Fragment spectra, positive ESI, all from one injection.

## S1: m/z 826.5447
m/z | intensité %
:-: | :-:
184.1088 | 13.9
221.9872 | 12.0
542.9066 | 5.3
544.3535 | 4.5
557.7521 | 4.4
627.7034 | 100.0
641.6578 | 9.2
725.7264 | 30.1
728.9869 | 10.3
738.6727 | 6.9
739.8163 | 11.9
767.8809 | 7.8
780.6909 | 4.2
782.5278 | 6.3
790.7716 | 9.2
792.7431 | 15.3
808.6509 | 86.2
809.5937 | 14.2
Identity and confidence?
Best ion formula, uncertain: C41H81NO13P+. Another ion of the same compound would help confirm this. Some main peaks are unassigned, so the spectrum may be mixed. RT 42.8 min.

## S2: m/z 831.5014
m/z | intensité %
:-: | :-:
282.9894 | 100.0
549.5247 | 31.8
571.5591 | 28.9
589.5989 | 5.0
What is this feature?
The ion is C41H77NaO13P+. A better scan would help confirm this. RT 42.9 min.

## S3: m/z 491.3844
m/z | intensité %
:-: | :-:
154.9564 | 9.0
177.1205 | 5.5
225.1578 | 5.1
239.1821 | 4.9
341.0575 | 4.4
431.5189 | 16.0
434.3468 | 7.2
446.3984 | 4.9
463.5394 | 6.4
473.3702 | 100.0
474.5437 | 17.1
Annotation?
The ion is C29H51N2O4+. A better scan would help confirm this. RT 42.9 min.

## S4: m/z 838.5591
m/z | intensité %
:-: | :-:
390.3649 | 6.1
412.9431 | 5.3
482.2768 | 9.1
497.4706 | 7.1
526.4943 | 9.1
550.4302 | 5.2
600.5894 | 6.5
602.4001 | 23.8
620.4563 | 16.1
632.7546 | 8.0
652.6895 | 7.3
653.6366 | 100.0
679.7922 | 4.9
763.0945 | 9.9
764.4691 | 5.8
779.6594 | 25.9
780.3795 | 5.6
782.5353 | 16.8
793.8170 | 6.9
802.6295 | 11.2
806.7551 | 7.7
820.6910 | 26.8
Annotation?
Best ion formula, uncertain: C46H81NO10P+. Some main peaks are unassigned, so the spectrum may be mixed. RT 43.0 min.

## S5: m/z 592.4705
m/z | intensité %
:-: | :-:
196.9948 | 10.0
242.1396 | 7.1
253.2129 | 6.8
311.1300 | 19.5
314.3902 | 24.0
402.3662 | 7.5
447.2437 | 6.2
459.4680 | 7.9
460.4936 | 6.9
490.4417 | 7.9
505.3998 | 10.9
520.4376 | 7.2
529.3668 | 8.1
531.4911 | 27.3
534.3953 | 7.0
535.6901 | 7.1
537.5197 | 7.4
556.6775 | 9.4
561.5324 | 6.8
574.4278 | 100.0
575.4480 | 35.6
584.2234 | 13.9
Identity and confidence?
The ion is C32H67NO6P+. A better scan would help confirm this. RT 43.1 min.

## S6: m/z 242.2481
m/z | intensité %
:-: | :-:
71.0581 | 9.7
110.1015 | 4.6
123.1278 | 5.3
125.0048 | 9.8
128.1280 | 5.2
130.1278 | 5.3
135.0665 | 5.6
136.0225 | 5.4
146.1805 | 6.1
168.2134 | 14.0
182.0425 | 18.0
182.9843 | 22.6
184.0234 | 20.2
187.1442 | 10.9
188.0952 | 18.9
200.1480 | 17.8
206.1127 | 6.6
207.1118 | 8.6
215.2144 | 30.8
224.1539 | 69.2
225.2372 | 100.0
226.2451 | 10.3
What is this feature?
Best ion formula, uncertain: C15H32NO+. A better scan would help confirm this. Some main peaks are unassigned, so the spectrum may be mixed. RT 43.2 min.

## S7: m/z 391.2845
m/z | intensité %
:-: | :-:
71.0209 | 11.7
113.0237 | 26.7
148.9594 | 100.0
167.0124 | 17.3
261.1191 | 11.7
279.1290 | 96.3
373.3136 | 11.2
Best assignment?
Best ion formula, uncertain: C24H39O4+. A better scan would help confirm this. Some main peaks are unassigned, so the spectrum may be mixed. RT 43.2 min.

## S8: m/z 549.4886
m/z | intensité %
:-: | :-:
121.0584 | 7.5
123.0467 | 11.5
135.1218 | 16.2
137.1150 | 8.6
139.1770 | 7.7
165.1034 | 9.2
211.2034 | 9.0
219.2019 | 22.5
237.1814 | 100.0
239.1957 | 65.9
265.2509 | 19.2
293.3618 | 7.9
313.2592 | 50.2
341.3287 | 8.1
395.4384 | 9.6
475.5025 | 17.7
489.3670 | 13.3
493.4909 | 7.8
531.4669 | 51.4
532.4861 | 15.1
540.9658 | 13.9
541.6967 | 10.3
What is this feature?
Best ion formula, uncertain: C35H65O4+. A better scan would help confirm this. RT 43.2 min.

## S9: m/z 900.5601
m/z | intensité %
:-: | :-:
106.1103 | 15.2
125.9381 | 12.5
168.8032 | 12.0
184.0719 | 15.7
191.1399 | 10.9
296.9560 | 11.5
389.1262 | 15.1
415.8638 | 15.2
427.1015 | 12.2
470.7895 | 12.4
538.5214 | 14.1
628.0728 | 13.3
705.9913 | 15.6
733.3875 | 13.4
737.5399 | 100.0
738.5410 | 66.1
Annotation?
Best ion formula, uncertain: C47H83NO13P+. Another ion of the same compound would help confirm this. RT 43.2 min.

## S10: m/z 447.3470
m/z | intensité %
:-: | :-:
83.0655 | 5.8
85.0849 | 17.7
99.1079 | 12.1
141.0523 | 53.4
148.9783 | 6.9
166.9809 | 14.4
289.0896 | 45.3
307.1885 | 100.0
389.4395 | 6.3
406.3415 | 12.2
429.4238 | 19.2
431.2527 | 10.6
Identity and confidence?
Best ion formula, uncertain: C28H47O4+. RT 43.3 min.

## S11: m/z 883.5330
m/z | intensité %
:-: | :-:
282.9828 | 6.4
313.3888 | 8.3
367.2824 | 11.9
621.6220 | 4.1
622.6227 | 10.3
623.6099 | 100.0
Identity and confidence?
Best ion formula, uncertain: C47H80O13P+. A better scan would help confirm this. RT 43.4 min.

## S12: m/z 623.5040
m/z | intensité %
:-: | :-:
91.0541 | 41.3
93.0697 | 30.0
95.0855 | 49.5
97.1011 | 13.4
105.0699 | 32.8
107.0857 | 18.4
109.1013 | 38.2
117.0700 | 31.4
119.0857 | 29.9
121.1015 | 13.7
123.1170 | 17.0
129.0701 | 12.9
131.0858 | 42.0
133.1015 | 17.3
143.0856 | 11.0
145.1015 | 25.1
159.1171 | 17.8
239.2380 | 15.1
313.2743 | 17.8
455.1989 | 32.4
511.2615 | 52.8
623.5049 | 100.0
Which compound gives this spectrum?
The ion is C41H67O4+. Confidence 0.98. RT 43.5 min.
Peaks:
  91.0541 = C7H7+
  93.0697 = C7H9+
  95.0855 = C7H11+
  97.1011 = C7H13+
  105.0699 = C8H9+
  107.0857 = C8H11+
  109.1013 = C8H13+
  117.0700 = C9H9+
  119.0857 = C9H11+
  121.1015 = C9H13+
  123.1170 = C9H15+
  129.0701 = C10H9+
  131.0858 = C10H11+
  133.1015 = C10H13+
  143.0856 = C11H11+
  145.1015 = C11H13+
  159.1171 = C12H15+
  239.2380 = C16H31O+
  313.2743 = C19H37O3+
  623.5049 = C41H67O4+ (precursor)

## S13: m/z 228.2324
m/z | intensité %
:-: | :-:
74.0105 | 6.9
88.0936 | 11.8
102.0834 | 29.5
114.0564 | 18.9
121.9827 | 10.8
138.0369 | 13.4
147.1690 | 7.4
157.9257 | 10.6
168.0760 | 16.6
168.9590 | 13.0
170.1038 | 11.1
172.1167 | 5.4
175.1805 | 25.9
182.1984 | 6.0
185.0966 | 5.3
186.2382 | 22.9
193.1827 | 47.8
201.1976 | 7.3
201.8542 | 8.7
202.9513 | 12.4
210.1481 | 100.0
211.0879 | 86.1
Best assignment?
Best ion formula, uncertain: C14H30NO+. Some main peaks are unassigned, so the spectrum may be mixed. RT 43.5 min.

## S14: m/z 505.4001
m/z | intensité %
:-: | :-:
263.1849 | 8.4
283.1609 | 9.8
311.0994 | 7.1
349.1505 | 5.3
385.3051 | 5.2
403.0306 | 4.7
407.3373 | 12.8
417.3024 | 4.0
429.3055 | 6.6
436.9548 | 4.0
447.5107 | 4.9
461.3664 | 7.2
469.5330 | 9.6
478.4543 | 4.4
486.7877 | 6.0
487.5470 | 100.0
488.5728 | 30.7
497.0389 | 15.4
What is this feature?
The ion is C30H53N2O4+. A better scan would help confirm this. RT 43.7 min.

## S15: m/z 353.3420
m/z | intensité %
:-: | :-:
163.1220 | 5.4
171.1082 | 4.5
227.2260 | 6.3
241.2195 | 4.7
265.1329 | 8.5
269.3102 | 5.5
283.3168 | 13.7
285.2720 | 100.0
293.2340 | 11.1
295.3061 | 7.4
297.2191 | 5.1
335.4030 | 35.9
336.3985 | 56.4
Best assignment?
The ion is C23H45O2+. A better scan would help confirm this. Some main peaks are unassigned, so the spectrum may be mixed. RT 43.7 min.

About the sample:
Organism or sample type: Homo sapiens
Instrument: LTQ Orbitrap Velos
Study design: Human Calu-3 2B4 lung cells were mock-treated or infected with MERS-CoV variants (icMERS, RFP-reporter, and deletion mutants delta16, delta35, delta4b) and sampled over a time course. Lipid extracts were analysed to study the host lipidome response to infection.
Time: 18 hours
Method: lipidomics, positive mode
Material: Calu-3 2B4 cells
Treatment: mock infection
Project: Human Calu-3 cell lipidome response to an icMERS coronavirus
